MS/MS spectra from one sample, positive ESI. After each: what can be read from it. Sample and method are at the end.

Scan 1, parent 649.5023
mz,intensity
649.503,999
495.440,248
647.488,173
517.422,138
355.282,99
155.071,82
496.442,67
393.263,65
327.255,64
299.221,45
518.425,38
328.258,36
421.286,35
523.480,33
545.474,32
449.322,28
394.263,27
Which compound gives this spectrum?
Fragments: 495.440 C29H60NaO4+, 155.071 C8H11O3+. Ion formula probably C37H70NaO7+. Retention time: 12.0 min.

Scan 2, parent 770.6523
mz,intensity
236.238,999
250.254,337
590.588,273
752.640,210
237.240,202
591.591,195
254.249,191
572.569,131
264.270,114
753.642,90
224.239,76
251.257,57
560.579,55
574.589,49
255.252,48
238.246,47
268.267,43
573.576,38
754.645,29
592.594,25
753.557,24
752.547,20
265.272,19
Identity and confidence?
Fragments: 591.591 C43H75+, 254.249 C16H32NO+, 250.254 C17H32N+, 236.238 C16H30N+. A weak lead: HexCer 39:1;O2, C45H87NO8, [M+H]+. Estimated probability 0.59. Retention time: 12.1 min.

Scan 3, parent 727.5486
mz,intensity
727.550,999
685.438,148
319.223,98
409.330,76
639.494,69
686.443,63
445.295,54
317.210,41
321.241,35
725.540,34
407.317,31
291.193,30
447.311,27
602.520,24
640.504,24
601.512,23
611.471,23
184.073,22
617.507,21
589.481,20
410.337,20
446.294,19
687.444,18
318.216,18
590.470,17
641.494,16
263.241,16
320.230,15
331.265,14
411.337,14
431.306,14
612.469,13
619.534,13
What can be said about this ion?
Ion formula probably C43H76NaO7+. Retention time: 11.9 min.

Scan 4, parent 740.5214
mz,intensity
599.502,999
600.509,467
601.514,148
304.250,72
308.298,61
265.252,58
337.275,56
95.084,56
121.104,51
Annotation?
Assigned ions: 337.275 C21H37O3+, 304.250 C16H34NO4+. Composition C41H75NO8P+; not identified further. Retention time: 12.0 min.

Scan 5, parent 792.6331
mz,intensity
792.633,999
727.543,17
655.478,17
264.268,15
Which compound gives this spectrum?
Composition C45H87NNaO8+; not identified further. This ion alone may not settle the call. Retention time: 12.1 min.

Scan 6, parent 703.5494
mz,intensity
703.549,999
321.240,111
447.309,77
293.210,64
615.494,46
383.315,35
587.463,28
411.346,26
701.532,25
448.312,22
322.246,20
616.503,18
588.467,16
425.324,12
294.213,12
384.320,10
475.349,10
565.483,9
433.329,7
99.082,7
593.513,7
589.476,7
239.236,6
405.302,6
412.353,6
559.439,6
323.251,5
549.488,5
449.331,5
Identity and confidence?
Fragments: 411.346 C23H48NaO4+, 383.315 C21H44NaO4+, 293.210 C16H30NaO3+. Ion formula probably C41H76NaO7+. Retention time: 12.2 min.

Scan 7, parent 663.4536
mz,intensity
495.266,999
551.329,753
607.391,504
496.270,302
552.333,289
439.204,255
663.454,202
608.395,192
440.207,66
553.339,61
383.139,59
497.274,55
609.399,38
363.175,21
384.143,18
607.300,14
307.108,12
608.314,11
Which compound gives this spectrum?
Ion formula probably C42H64O4P+. This ion alone may not settle the call. Retention time: 11.8 min.

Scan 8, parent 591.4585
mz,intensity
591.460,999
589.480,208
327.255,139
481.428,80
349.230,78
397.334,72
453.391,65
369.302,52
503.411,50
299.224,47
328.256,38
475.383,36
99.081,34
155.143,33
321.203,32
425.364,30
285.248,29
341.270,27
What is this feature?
Main product ions: 481.428 C30H57O4+, 327.255 C19H35O4+. Composition C34H64NaO6+; not identified further. Likely class: Glycerolipids. Estimated probability 0.98. Retention time: 12.1 min.

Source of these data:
Source given for the study: food metagenome
MS platform: maXis
Extract: ethanol
Material: Cream_heavy_fluid
Method: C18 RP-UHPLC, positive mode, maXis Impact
Dataset: GFOP - Food - Plate8 normalLQ
